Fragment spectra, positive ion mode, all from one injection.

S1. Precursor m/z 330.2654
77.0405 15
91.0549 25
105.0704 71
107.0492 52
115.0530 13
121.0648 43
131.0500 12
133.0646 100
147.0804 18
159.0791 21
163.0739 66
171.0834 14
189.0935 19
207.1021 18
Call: Tentative composition C18H36NO4+. It comes off at 340 s.
Peak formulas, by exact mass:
  m/z 91.0549 C7H7+
  m/z 105.0704 C8H9+
  m/z 107.0492 C7H7O+
  m/z 121.0648 C8H9O+
  m/z 131.0500 C9H7O+
  m/z 133.0646 C9H9O+
  m/z 147.0804 C10H11O+

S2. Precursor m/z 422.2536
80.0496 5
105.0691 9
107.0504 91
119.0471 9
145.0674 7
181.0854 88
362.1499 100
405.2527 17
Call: Tentative composition C23H36NO6+. A better scan would help confirm this. It comes off at 340 s.

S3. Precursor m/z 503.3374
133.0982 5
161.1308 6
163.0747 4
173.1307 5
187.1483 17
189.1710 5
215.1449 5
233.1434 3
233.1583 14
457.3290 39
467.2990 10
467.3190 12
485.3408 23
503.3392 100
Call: C30H47O6+; most likely C30H46O6 as [M+H]+. No structure assigned. It comes off at 340 s.

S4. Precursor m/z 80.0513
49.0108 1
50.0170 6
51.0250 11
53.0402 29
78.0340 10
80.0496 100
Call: The ion is C5H6N+. It comes off at 340 s.

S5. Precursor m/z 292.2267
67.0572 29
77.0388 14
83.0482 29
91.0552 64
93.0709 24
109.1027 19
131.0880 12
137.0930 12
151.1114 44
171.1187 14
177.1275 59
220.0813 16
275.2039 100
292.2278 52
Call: The ion is C18H30NO2+. It comes off at 341 s.

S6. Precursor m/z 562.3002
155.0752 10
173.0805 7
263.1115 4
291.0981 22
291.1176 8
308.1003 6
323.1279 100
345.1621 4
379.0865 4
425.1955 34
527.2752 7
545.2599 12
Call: Tentative composition C30H44NO9+. Much of the strong signal is not assigned to this ion. It comes off at 341 s.

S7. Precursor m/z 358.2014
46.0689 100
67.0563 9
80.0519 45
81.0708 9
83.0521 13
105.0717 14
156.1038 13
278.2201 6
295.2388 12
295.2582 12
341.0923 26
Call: Tentative composition C21H28NO4+. A better scan would help confirm this. Much of the strong signal is not assigned to this ion. It comes off at 342 s.

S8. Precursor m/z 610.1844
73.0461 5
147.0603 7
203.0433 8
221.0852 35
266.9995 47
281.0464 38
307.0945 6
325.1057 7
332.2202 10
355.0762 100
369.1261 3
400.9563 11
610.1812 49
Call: Likely siloxane background ion. It comes off at 342 s.

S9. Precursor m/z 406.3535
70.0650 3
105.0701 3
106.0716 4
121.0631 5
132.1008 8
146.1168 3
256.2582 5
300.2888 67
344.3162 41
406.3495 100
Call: Candidate ion formulas, none certain: C22H48NO5+ (score 0.57, explains 63%). If C22H48NO5+: peaks explained: 344.3162 C20H42NO3+, 300.2888 C18H38NO2+, 105.0701 C8H9+. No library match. It comes off at 342 s.

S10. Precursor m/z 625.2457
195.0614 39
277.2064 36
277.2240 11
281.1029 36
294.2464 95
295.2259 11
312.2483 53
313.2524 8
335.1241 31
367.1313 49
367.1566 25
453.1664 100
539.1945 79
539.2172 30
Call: Tentative composition C28H42NaO14+. This ion alone may not settle the call. It comes off at 342 s.

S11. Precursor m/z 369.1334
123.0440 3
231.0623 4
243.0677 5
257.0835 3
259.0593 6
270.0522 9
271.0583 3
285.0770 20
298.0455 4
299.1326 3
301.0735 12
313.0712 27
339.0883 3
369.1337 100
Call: [M+H]+ of C21H20O6; a weak lead is Glycycoumarin, COc1c(CC=C(C)C)c(O)cc2oc(=O)c(-c3ccc(O)cc3O)cc12 or something close to it. It comes off at 343 s.
Possible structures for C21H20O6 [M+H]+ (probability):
  Glycycoumarin, COc1c(CC=C(C)C)c(O)cc2oc(=O)c(-c3ccc(O)cc3O)cc12, p=24%
  Isoglycycoumarin, COc1c2c(cc3oc(=O)c(-c4ccc(O)cc4O)cc13)OC(C)(C)CC2, p=9%
  COc1cc2oc(=O)c(-c3ccc(O)cc3O)cc2c(O)c1CC=C(C)C, p=3%
  not listed, p=64%
Peak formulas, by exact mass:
  m/z 123.0440 C7H7O2+
  m/z 259.0593 C14H11O5+
  m/z 270.0522 C15H10O5+•
  m/z 285.0770 C16H13O5+ (loss of C5H8O)
  m/z 313.0712 C17H13O6+ (loss of C4H8)
  m/z 339.0883 C19H15O6+ (loss of C2H6)
  m/z 369.1337 C21H21O6+ precursor

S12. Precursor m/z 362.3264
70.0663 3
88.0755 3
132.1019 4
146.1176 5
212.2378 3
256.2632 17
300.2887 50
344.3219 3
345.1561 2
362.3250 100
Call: [M+H]+ of C20H43NO4; a weak lead is CCCCCCCCCCCCN(CCOCCO)CCOCCO or something close to it. Likely class: Organonitrogen compounds. It comes off at 344 s.
Possible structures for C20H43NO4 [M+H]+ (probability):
  CCCCCCCCCCCCN(CCOCCO)CCOCCO, p=55%
  not listed, p=45%
Peak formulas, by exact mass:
  m/z 70.0663 C4H8N+
  m/z 88.0755 C4H10NO+
  m/z 132.1019 C6H14NO2+
  m/z 146.1176 C7H16NO2+
  m/z 212.2378 C14H30N+
  m/z 256.2632 C16H34NO+
  m/z 300.2887 C18H38NO2+ (loss of C2H6O2)
  m/z 362.3250 C20H44NO4+ precursor

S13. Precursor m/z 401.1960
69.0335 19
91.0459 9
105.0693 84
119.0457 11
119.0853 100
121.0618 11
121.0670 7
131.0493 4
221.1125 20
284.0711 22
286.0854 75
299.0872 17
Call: Tentative composition C23H29O6+. A better scan would help confirm this. It comes off at 344 s.
Peak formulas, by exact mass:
  m/z 69.0335 C4H5O+
  m/z 105.0693 C8H9+
  m/z 119.0853 C9H11+
  m/z 286.0854 C16H14O5+•

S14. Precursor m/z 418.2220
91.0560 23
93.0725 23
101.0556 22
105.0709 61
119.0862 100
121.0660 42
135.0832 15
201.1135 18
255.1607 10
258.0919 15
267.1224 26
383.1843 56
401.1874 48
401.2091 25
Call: The ion is C23H32NO6+. A better scan would help confirm this. It comes off at 344 s.
Peak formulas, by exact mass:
  m/z 105.0709 C8H9+
  m/z 119.0862 C9H11+
  m/z 121.0660 C8H9O+
  m/z 201.1135 C10H17O4+
  m/z 255.1607 C14H23O4+
  m/z 267.1224 C14H19O5+
  m/z 383.1843 C23H27O5+ (loss of H2O + NH3)

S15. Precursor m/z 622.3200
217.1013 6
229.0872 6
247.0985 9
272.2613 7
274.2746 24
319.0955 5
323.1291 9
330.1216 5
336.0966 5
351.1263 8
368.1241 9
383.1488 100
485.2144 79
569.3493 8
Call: Tentative composition C32H48NO11+. Much of the strong signal is not assigned to this ion. It comes off at 349 s.

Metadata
Source given for the study: unidentified soil organisms
Mass spectrometer: TripleTOF 5600
Method: positive mode, TripleTOF 5600
Material: soil
Data set: Nitrogen deposition soil samples
Accession: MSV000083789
